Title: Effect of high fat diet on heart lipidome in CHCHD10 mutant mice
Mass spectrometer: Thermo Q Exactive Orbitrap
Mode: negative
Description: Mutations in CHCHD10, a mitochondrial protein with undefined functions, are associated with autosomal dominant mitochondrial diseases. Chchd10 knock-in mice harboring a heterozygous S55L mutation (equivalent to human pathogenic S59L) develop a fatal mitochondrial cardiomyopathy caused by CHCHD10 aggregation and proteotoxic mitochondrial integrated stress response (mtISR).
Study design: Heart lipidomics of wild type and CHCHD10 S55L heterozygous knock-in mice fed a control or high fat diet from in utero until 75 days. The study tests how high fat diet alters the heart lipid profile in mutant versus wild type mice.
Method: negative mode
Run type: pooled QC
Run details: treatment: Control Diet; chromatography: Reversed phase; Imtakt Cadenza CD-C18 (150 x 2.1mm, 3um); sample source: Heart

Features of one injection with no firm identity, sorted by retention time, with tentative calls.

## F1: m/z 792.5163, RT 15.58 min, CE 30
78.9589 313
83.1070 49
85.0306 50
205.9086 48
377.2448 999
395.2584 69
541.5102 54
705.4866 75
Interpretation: No formula scored well. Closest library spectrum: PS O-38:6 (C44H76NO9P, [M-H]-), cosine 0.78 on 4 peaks; too weak to name it.

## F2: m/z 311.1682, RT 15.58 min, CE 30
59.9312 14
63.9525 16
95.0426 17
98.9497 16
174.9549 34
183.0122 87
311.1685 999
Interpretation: Best ion formula, uncertain: C17H27O3S-.

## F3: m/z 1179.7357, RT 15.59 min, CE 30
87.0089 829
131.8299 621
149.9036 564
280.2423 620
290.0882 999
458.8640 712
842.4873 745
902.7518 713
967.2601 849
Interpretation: [M-H]- of C59H108N2O21; a weak lead is GM3 d18:1/18:0, CCCCCCCCCCCCCC=CC(O)C(COC1OC(CO)C(OC2OC(CO)C(O)C(OC3(C(=O)O)CC(O)C(NC(C)=O)C(C(O)C(O)CO)O3)C2O)C(O)C1O)NC(=O)CCCCCCCCCCCCCCCCC or something close to it.

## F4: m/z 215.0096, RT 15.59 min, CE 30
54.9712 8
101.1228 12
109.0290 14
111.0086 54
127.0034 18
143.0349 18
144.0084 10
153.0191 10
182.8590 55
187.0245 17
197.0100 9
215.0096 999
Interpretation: Best ion formula, uncertain: C10H3N2O4-.

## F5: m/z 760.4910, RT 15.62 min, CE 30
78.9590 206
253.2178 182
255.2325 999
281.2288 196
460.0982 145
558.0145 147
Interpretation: Likely formula C43H72NO8P ([M-H]-, ion C43H71NO8P-). Class: Glycerophospholipids. This scan alone may not settle the call. Estimated probability 0.91.
Assigned peaks: 78.9590 O3P-; 253.2178 C16H29O2-; 255.2325 C16H31O2-

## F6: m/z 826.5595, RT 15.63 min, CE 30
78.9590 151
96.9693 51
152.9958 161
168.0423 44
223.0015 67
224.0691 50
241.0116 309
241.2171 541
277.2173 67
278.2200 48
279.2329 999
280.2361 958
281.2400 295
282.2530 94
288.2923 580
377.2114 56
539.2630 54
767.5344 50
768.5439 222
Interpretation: Best ion formula, uncertain: C45H81NO10P-. Class: Glycerophospholipids. Estimated probability 0.62.
Assigned peaks: 78.9590 O3P-; 96.9693 H2O4P-; 152.9958 C3H6O5P-; 168.0423 C4H11NO4P-; 223.0015 C6H8O7P-; 224.0691 C7H15NO5P-; 241.0116 C6H10O8P-; 241.2171 C15H29O2-; 277.2173 C18H29O2-; 279.2329 C18H31O2-; 377.2114 C25H29O3-

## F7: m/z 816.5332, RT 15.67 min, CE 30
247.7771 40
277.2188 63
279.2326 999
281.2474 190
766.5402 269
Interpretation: Best ion formula, uncertain: C44H80ClNO8P-. Estimated probability 0.66.
Assigned peaks: 279.2326 C18H31O2-

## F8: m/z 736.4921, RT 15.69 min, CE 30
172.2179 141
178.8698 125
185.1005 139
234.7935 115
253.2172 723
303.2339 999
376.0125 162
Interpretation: Ion formula C41H71NO8P-; adduct and structure open. Class: Glycerophospholipids. Estimated probability 1.00.
Assigned peaks: 253.2172 C16H29O2-
